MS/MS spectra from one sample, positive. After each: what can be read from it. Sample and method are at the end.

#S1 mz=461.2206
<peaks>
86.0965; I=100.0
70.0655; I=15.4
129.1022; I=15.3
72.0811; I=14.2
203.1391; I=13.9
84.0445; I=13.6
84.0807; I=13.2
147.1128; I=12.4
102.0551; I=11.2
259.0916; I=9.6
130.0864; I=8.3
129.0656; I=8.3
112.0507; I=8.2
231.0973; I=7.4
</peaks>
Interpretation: Small ions: 147.1128 C6H15N2O2+, 130.0864 C6H12NO2+, 129.1022 C6H13N2O+, 129.0656 C5H9N2O2+, 112.0507 C4H6N3O+, 102.0551 C4H8NO2+, 86.0965 C5H12N+, 84.0807 C5H10N+, 84.0445 C4H6NO+, 72.0811 C4H10N+, 70.0655 C4H8N+. Formula: undetermined. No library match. Eluted at 48 s.

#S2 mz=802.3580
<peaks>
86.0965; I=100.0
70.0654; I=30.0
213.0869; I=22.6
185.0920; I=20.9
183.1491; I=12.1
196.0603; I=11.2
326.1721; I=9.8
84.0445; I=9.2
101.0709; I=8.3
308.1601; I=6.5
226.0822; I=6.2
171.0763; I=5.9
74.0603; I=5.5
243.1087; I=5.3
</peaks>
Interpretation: Ion C32H52N9O15+, likely [M+H]+ of C32H51N9O15; structure open. Eluted at 48 s.
Structure candidates for C32H51N9O15 [M+H]+, most likely first: CCC(C)C(NC(=O)C1CCCN1C(=O)C(N)CC(=O)O)C(=O)NC(CCC(N)=O)C(=O)NC(CC(N)=O)C(=O)NC(C(=O)NC(CC(=O)O)C(=O)O)C(C)O (in silico): 17%; none of these: 83%
Annotated peaks: 308.1601: C15H22N3O4+; 243.1087: C9H15N4O4+; 226.0822: C9H12N3O4+; 213.0869: C9H13N2O4+; 196.0603: C9H10NO4+; 185.0920: C8H13N2O3+; 183.1491: C10H19N2O+; 171.0763: C7H11N2O3+; 101.0709: C4H9N2O+; 86.0965: C5H12N+; 84.0445: C4H6NO+; 74.0603: C3H8NO+; 70.0654: C4H8N+

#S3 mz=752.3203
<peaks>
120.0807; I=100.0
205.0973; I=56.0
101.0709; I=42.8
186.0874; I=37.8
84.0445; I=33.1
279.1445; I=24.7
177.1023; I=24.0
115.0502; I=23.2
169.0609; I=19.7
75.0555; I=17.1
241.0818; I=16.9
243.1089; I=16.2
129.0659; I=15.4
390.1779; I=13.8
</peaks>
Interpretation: Best ion formula, uncertain: C31H46N9O13+. Eluted at 49 s.
Annotated peaks: 243.1089: C9H15N4O4+; 241.0818: C10H13N2O5+; 205.0973: C11H13N2O2+; 186.0874: C7H12N3O3+; 177.1023: C10H13N2O+; 169.0609: C7H9N2O3+; 129.0659: C5H9N2O2+; 120.0807: C8H10N+; 115.0502: C4H7N2O2+; 101.0709: C4H9N2O+; 84.0445: C4H6NO+; 75.0555: C2H7N2O+

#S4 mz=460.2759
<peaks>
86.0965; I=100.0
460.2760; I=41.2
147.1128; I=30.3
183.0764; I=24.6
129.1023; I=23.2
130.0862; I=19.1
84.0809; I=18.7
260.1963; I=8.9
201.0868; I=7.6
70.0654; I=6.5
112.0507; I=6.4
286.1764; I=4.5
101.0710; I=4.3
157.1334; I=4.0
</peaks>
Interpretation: Ion C20H38N5O7+, likely [M+H]+ of C20H37N5O7; structure open. This scan alone may not settle the call. Eluted at 50 s.
Annotated peaks: 460.2760: precursor; 286.1764: C13H24N3O4+ (loss of C7H14N2O3); 260.1963: C12H26N3O3+; 201.0868: C8H13N2O4+; 183.0764: C8H11N2O3+; 157.1334: C8H17N2O+; 147.1128: C6H15N2O2+; 130.0862: C6H12NO2+; 129.1023: C6H13N2O+; 112.0507: C4H6N3O+; 101.0710: C4H9N2O+; 86.0965: C5H12N+; 84.0809: C5H10N+; 70.0654: C4H8N+

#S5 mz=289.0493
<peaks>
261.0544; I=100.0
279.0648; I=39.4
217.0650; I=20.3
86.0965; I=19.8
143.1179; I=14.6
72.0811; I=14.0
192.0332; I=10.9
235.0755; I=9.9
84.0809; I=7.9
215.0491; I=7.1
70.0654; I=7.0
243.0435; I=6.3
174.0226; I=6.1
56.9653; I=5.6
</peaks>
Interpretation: Losses from the precursor: CO to 261.0544. Small ions: 86.0965 C5H12N+, 84.0809 C5H10N+, 72.0811 C4H10N+, 70.0654 C4H8N+. Formula: undetermined. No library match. Eluted at 51 s.

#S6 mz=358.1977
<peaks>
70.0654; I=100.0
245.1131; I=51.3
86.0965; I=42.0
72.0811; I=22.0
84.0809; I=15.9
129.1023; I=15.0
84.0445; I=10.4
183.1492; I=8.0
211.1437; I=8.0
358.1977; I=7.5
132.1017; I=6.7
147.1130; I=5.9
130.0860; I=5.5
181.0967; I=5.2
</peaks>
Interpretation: [M+H]+ of C16H27N3O6; a weak lead is Ile-Pro-Glu, CCC(C)C(N)C(=O)N1CCCC1C(=O)NC(CCC(=O)O)C(=O)O or something close to it. This scan alone may not settle the call. Eluted at 52 s.
Structure candidates for C16H27N3O6 [M+H]+, most likely first: Ile-Pro-Glu, CCC(C)C(N)C(=O)N1CCCC1C(=O)NC(CCC(=O)O)C(=O)O: 11%; Leu-Pro-Glu, CC(C)CC(N)C(=O)N1CCCC1C(=O)NC(CCC(=O)O)C(=O)O: 8%; none of these: 81%
Annotated peaks: 358.1977: precursor; 245.1131: C10H17N2O5+ (loss of C6H11NO); 211.1437: C11H19N2O2+ (loss of C5H9NO4); 183.1492: C10H19N2O+ (loss of C6H9NO5); 181.0967: C9H13N2O2+ (loss of C7H15NO4); 147.1130: C6H15N2O2+; 132.1017: C6H14NO2+; 130.0860: C6H12NO2+; 129.1023: C6H13N2O+; 86.0965: C5H12N+; 84.0809: C5H10N+; 84.0445: C4H6NO+; 72.0811: C4H10N+; 70.0654: C4H8N+

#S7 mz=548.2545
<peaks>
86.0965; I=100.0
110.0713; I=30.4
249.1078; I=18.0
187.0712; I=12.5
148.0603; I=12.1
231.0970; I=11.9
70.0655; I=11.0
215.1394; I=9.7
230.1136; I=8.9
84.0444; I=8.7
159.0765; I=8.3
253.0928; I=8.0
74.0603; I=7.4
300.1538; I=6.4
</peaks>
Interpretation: Small ions: 159.0765 C6H11N2O3+, 110.0713 C5H8N3+, 86.0965 C5H12N+, 84.0444 C4H6NO+, 74.0603 C3H8NO+, 70.0655 C4H8N+. Formula: undetermined. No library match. Eluted at 52 s.

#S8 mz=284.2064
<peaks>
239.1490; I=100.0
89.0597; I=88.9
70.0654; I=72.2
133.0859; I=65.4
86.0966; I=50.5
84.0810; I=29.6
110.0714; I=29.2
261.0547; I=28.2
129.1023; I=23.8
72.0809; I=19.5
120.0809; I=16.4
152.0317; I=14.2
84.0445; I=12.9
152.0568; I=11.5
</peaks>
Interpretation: Ion formula C12H30NO6+; adduct and structure open. Likely class: Organooxygen compounds. This scan alone may not settle the call. Eluted at 53 s.
Annotated peaks: 239.1490: C10H23O6+ (loss of C2H7N); 133.0859: C6H13O3+ (loss of C6H17NO3); 89.0597: C4H9O2+ (loss of C8H21NO4)

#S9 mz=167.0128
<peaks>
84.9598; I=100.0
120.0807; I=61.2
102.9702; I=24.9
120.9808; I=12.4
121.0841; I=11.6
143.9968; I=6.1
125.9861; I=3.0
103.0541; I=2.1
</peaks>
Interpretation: Reads as calcium adduct ion (CaC5H7N2O2+). Eluted at 54 s.

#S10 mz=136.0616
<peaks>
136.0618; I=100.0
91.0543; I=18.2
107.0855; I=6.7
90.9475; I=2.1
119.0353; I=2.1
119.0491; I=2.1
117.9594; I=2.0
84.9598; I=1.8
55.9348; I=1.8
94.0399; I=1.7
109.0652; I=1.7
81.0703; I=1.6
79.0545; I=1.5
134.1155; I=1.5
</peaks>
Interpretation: Best ion formula, uncertain: C5H6N5+. Eluted at 55 s.

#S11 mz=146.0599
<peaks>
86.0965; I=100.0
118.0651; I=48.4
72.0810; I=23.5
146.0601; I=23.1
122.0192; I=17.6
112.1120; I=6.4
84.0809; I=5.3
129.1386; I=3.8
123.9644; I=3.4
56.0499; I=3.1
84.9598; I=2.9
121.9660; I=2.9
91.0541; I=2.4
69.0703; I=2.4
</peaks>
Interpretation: Ion formula C9H8NO+; adduct and structure open. Some main peaks are unassigned, so the spectrum may be mixed. Eluted at 56 s.

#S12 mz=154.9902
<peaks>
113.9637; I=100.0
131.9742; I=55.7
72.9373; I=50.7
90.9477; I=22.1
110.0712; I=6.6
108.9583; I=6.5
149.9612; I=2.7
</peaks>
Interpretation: Reads as inorganic or metal-containing ion. Eluted at 56 s.

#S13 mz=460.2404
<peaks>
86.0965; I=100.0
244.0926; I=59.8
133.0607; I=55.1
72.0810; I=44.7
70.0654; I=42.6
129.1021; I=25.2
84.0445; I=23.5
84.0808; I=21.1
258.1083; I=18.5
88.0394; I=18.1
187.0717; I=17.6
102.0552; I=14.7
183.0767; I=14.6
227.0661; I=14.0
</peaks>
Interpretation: Ion C19H34N5O8+, likely [M+H]+ of C19H33N5O8; structure open. This scan alone may not settle the call. Eluted at 57 s.
Annotated peaks: 258.1083: C10H16N3O5+; 244.0926: C9H14N3O5+; 227.0661: C9H11N2O5+; 187.0717: C7H11N2O4+; 183.0767: C8H11N2O3+; 133.0607: C4H9N2O3+; 129.1021: C6H13N2O+; 102.0552: C4H8NO2+; 88.0394: C3H6NO2+; 86.0965: C5H12N+; 84.0808: C5H10N+; 84.0445: C4H6NO+; 72.0810: C4H10N+; 70.0654: C4H8N+

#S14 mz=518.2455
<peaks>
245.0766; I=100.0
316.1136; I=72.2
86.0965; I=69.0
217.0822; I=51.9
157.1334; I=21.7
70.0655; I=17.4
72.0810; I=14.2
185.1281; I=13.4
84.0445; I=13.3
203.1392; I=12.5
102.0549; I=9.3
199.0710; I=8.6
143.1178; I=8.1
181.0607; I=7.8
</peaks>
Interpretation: Best ion formula, uncertain: C21H36N5O10+. Eluted at 58 s.
Annotated peaks: 316.1136: C12H18N3O7+; 245.0766: C9H13N2O6+; 217.0822: C8H13N2O5+; 203.1392: C9H19N2O3+; 199.0710: C8H11N2O4+; 185.1281: C9H17N2O2+; 181.0607: C8H9N2O3+; 157.1334: C8H17N2O+; 143.1178: C7H15N2O+; 102.0549: C4H8NO2+; 86.0965: C5H12N+; 84.0445: C4H6NO+; 72.0810: C4H10N+; 70.0655: C4H8N+

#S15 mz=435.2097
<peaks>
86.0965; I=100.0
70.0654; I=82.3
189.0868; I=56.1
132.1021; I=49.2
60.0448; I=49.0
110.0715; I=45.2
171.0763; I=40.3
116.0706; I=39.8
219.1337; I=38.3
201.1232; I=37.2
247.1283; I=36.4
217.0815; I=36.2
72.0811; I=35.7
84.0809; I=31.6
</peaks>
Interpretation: Ion C17H31N4O9+, likely [M+H]+ of C17H30N4O9; structure open. Likely class: Polypeptides. Eluted at 58 s.
Annotated peaks: 247.1283: C10H19N2O5+ (loss of C7H12N2O4); 219.1337: C9H19N2O4+; 217.0815: C8H13N2O5+; 201.1232: C9H17N2O3+; 189.0868: C7H13N2O4+; 171.0763: C7H11N2O3+; 132.1021: C6H14NO2+; 116.0706: C5H10NO2+; 110.0715: C5H8N3+; 86.0965: C5H12N+; 84.0809: C5H10N+; 72.0811: C4H10N+; 70.0654: C4H8N+; 60.0448: C2H6NO+

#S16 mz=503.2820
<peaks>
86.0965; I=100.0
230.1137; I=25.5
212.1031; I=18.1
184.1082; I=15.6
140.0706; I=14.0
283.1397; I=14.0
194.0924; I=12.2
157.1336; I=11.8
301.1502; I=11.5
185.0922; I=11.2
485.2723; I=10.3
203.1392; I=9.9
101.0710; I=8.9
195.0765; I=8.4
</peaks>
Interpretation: Ion C21H39N6O8+, likely [M+H]+ of C21H38N6O8; structure open. Eluted at 60 s.
Structure candidates for C21H38N6O8 [M+H]+, most likely first: CC(C)CC(NC(=O)C(C)NC(=O)C(NC(=O)C(N)CCC(N)=O)C(C)O)C(=O)NC(C)C(=O)O (in silico): 12%; none of these: 88%
Annotated peaks: 485.2723: C21H37N6O7+ (loss of H2O); 301.1502: C12H21N4O5+; 230.1137: C9H16N3O4+; 212.1031: C9H14N3O3+; 203.1392: C9H19N2O3+; 195.0765: C9H11N2O3+; 194.0924: C9H12N3O2+; 185.0922: C8H13N2O3+; 184.1082: C8H14N3O2+; 157.1336: C8H17N2O+; 140.0706: C7H10NO2+; 101.0710: C4H9N2O+; 86.0965: C5H12N+

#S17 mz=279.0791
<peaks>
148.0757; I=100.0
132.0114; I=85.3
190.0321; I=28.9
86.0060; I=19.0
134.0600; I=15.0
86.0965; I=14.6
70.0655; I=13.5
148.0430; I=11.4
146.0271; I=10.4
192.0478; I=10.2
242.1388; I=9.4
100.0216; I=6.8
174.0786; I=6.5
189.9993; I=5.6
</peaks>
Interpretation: [M+H]+ of C13H14N2O3S; best candidate, uncertain: O=C(O)C1CSC(Cc2c[nH]c3ccc(O)cc23)N1. Eluted at 60 s.
Structure candidates for C13H14N2O3S [M+H]+, most likely first: O=C(O)C1CSC(Cc2c[nH]c3ccc(O)cc23)N1: 66%; none of these: 34%
Annotated peaks: 192.0478: C10H10NOS+ (loss of C3H5NO2); 190.0321: C10H8NOS+ (loss of C3H7NO2); 148.0757: C9H10NO+ (loss of C4H5NO2S); 148.0430: C5H10NO2S+ (loss of C8H5NO); 146.0271: C5H8NO2S+ (loss of C8H7NO); 134.0600: C8H8NO+ (loss of C5H7NO2S); 132.0114: C4H6NO2S+ (loss of C9H9NO); 100.0216: C4H6NS+ (loss of C9H9NO3); 86.0060: C3H4NS+ (loss of C10H11NO3); 70.0655: C4H8N+

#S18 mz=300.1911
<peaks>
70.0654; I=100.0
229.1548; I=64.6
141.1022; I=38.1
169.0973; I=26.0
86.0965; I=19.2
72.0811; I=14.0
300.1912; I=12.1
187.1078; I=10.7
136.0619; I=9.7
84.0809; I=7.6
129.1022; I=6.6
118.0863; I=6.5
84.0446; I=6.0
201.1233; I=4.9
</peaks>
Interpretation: [M+H]+ of C14H25N3O4; a weak lead is Ala-Pro-Ile, CCC(C)C(NC(=O)C1CCCN1C(=O)C(C)N)C(=O)O or something close to it. Likely class: Carboxylic acids and derivatives. Eluted at 60 s.
Structure candidates for C14H25N3O4 [M+H]+, most likely first: Ala-Pro-Ile, CCC(C)C(NC(=O)C1CCCN1C(=O)C(C)N)C(=O)O: 10%; Ala-Pro-Leu, CC(C)CC(NC(=O)C1CCCN1C(=O)C(C)N)C(=O)O: 5%; none of these: 85%
Annotated peaks: 300.1912: precursor; 229.1548: C11H21N2O3+ (loss of C3H5NO); 201.1233: C9H17N2O3+ (loss of C5H9NO); 187.1078: C8H15N2O3+ (loss of C6H11NO); 169.0973: C8H13N2O2+ (loss of C6H13NO2); 141.1022: C7H13N2O+ (loss of C7H13NO3); 129.1022: C6H13N2O+ (loss of C8H13NO3); 118.0863: C5H12NO2+ (loss of C9H14N2O2); 86.0965: C5H12N+; 84.0809: C5H10N+; 84.0446: C4H6NO+; 72.0811: C4H10N+; 70.0654: C4H8N+

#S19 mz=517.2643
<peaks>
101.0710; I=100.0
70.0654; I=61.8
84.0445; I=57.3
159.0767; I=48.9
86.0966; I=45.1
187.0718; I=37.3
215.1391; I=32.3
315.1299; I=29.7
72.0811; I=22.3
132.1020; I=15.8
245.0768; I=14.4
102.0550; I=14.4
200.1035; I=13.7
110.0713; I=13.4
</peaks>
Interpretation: Small ions: 159.0767 C6H11N2O3+, 132.1020 C6H14NO2+, 110.0713 C5H8N3+, 102.0550 C4H8NO2+, 101.0710 C4H9N2O+, 86.0966 C5H12N+, 84.0445 C4H6NO+, 72.0811 C4H10N+, 70.0654 C4H8N+. Formula: undetermined. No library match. Eluted at 63 s.

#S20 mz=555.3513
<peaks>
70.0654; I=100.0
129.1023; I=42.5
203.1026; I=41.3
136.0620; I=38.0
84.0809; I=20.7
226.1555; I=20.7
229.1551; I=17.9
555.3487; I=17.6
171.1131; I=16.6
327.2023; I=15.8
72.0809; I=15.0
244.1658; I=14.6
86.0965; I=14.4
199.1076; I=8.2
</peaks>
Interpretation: Best ion formula, uncertain: C26H47N6O7+. The call may need more than this one scan. Eluted at 63 s.
Annotated peaks: 555.3487: precursor; 327.2023: C15H27N4O4+; 244.1658: C11H22N3O3+; 229.1551: C11H21N2O3+; 226.1555: C11H20N3O2+; 203.1026: C8H15N2O4+; 199.1076: C9H15N2O3+; 171.1131: C8H15N2O2+; 136.0620: C5H6N5+; 129.1023: C6H13N2O+; 86.0965: C5H12N+; 84.0809: C5H10N+; 72.0809: C4H10N+; 70.0654: C4H8N+

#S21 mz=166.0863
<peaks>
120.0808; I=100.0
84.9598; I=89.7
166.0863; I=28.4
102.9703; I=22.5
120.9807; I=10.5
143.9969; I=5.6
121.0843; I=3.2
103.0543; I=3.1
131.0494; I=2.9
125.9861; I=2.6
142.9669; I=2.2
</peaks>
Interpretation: [M+H]+ of C9H11NO2; best candidate, uncertain: Phenylalanine, NC(Cc1ccccc1)C(=O)O. Eluted at 64 s.

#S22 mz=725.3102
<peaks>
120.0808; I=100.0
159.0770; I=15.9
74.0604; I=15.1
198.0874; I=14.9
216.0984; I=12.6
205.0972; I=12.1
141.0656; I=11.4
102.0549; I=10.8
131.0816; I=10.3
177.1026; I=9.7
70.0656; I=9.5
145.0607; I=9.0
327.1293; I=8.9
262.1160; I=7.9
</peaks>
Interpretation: Small ions: 159.0770 C6H11N2O3+, 145.0607 C5H9N2O3+, 141.0656 C6H9N2O2+, 131.0816 C5H11N2O2+, 120.0808 C8H10N+, 102.0549 C4H8NO2+, 74.0604 C3H8NO+, 70.0656 C4H8N+. Formula: undetermined. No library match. Eluted at 66 s.

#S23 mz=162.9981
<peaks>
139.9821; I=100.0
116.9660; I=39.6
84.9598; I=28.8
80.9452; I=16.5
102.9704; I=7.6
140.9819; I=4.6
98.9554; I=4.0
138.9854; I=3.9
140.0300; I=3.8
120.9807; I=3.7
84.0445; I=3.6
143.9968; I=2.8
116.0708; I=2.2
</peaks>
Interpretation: Reads as inorganic or metal-containing ion. This scan alone may not settle the call. Eluted at 66 s.

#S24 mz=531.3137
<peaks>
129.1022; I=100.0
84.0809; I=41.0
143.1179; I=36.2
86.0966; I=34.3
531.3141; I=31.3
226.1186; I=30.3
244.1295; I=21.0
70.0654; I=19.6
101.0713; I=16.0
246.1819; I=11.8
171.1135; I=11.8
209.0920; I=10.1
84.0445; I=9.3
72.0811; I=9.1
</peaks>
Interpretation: Ion C23H43N6O8+, likely [M+H]+ of C23H42N6O8; structure open. Eluted at 66 s.
Structure candidates for C23H42N6O8 [M+H]+, most likely first: CC(C)CC(NC(=O)CN)C(=O)NC(CC(=O)O)C(=O)NC(CCCCN)C(=O)NC(C(=O)O)C(C)C (in silico): 15%; none of these: 85%
Annotated peaks: 531.3141: precursor; 246.1819: C11H24N3O3+; 244.1295: C10H18N3O4+; 226.1186: C10H16N3O3+; 209.0920: C10H13N2O3+; 171.1135: C8H15N2O2+; 143.1179: C7H15N2O+; 129.1022: C6H13N2O+; 101.0713: C4H9N2O+; 86.0966: C5H12N+; 84.0809: C5H10N+; 84.0445: C4H6NO+; 72.0811: C4H10N+; 70.0654: C4H8N+

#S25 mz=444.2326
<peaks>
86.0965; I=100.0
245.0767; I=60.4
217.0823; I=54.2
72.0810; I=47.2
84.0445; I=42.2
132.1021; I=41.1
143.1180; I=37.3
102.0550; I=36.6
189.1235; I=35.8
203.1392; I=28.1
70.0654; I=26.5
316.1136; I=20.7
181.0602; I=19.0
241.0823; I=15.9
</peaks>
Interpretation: Small ions: 143.1180 C7H15N2O+, 132.1021 C6H14NO2+, 102.0550 C4H8NO2+, 86.0965 C5H12N+, 84.0445 C4H6NO+, 72.0810 C4H10N+, 70.0654 C4H8N+. Formula: undetermined. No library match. Eluted at 70 s.

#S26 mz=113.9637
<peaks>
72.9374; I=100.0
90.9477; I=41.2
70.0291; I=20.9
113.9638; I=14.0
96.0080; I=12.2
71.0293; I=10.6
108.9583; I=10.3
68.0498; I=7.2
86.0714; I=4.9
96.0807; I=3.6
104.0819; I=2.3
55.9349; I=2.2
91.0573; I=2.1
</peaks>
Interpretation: Reads as iron adduct ion (FeC2H4NO+). Eluted at 71 s.

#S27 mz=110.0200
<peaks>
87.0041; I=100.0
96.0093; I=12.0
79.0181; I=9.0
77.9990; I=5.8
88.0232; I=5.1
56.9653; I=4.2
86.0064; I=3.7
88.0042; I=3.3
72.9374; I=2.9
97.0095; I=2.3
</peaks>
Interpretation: Reads as magnesium adduct ion (MgC2H4N3O+). This scan alone may not settle the call. Eluted at 72 s.

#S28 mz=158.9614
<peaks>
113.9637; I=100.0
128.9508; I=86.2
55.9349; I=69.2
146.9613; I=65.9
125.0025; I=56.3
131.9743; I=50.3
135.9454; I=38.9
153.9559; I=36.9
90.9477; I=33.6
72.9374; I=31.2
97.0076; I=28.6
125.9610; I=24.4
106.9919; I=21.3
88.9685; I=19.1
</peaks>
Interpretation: Reads as inorganic or metal-containing ion. Eluted at 73 s.

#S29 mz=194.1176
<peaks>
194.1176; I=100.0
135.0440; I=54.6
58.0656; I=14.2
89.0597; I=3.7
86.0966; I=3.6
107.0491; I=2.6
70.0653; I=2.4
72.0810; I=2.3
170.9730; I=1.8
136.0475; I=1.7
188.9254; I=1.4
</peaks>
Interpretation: [M]+ of C11H16NO2; best candidate, uncertain: (4-carboxyphenyl)methyl-trimethylazanium, C[N+](C)(C)Cc1ccc(C(=O)O)cc1. Eluted at 74 s.
Structure candidates for C11H16NO2 [M]+, most likely first: (4-carboxyphenyl)methyl-trimethylazanium, C[N+](C)(C)Cc1ccc(C(=O)O)cc1: 56%; (3-carboxyphenyl)methyl-trimethylazanium, C[N+](C)(C)Cc1cccc(C(=O)O)c1: 6%; none of these: 38%
Annotated peaks: 194.1176: precursor; 135.0440: C8H7O2+ (loss of C3H9N); 107.0491: C7H7O+ (loss of C4H9NO); 86.0966: C5H12N+ (loss of C6H4O2); 72.0810: C4H10N+ (loss of C7H6O2); 70.0653: C4H8N+ (loss of C7H8O2); 58.0656: C3H8N+ (loss of C8H8O2)
